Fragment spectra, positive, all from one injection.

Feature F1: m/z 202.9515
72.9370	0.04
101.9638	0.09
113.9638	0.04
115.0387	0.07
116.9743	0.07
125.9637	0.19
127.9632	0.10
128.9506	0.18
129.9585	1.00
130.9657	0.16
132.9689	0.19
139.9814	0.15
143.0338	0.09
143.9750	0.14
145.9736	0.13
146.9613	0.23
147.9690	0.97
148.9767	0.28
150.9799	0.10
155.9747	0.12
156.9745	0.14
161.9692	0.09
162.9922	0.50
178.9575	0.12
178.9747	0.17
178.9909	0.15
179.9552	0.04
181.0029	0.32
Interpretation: Likely inorganic or metal-containing ion. tR 0.2 min.

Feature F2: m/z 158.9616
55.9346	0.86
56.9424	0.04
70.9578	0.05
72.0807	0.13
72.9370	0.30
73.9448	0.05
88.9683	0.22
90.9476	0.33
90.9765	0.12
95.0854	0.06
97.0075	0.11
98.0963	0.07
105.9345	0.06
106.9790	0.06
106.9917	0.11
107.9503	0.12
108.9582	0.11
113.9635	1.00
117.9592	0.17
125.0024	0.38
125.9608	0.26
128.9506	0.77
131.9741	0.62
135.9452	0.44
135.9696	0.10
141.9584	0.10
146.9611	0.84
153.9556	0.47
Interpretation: Likely inorganic or metal-containing ion. tR 0.2 min.

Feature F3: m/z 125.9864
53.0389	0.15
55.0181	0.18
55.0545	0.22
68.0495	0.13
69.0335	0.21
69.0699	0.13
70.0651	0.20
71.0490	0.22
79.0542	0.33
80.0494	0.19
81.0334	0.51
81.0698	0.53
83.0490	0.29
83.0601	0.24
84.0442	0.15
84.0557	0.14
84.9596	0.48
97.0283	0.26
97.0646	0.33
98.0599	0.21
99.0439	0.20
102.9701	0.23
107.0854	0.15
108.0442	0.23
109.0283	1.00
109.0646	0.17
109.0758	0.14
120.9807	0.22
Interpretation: Likely inorganic or metal-containing ion. This scan alone may not settle the call. tR 0.2 min.

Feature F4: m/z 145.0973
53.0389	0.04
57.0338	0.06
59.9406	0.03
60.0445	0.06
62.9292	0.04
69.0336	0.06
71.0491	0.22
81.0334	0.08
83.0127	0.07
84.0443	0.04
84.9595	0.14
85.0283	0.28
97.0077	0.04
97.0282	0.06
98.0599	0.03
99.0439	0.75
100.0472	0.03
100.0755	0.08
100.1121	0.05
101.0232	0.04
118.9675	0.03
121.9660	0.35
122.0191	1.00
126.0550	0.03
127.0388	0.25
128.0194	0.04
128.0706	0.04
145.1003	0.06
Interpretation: Composition C6H13N2O2+; not identified further. This scan alone may not settle the call. tR 0.2 min.

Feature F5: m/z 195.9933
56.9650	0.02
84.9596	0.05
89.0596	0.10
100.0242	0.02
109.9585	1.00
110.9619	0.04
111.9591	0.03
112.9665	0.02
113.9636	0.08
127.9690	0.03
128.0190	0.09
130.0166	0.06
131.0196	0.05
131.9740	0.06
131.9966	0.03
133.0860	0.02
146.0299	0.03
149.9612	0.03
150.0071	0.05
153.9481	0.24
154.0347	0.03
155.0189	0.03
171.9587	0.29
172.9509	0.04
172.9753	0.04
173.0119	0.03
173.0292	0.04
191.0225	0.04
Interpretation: Likely iron adduct ion: FeC6H8N2O2+. This scan alone may not settle the call. tR 0.2 min.

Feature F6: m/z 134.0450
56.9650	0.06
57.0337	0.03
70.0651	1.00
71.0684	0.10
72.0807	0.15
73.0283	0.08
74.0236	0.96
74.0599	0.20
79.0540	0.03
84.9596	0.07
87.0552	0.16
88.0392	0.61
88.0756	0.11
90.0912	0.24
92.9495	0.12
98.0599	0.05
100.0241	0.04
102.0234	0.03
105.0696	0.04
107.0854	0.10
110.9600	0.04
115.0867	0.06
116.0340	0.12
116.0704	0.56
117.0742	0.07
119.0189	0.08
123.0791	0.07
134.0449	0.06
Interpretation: Composition C4H8NO4+; not identified further. tR 0.2 min.

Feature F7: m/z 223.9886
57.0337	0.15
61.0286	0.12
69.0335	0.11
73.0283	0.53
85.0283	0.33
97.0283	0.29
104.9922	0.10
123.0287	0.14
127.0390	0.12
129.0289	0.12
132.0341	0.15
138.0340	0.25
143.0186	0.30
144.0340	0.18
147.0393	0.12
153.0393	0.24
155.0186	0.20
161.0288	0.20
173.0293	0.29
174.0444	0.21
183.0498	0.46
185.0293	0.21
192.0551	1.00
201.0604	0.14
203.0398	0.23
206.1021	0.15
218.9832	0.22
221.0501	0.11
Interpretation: Likely inorganic or metal-containing ion. This scan alone may not settle the call. tR 0.2 min.

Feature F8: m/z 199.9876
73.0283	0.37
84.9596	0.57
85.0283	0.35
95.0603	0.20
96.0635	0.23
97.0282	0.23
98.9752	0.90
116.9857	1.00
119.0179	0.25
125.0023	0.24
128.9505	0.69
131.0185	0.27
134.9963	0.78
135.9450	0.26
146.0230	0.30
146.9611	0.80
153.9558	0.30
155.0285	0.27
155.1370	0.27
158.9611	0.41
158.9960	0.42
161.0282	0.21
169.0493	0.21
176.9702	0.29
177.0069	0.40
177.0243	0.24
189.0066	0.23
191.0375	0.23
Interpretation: Likely iron adduct ion: FeC5H8N2O3+. This scan alone may not settle the call. tR 0.2 min.

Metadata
Source given for the study: built environment
Acquired on: Q Exactive
Study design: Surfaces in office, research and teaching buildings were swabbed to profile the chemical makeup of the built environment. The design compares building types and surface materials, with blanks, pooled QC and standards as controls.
Surface location: floor_by_exit
Method: C18 positive ESI Q Exactive Plus
Setting: research building
Material: linoleum surface swab
Extract: 50% ethanol
Project: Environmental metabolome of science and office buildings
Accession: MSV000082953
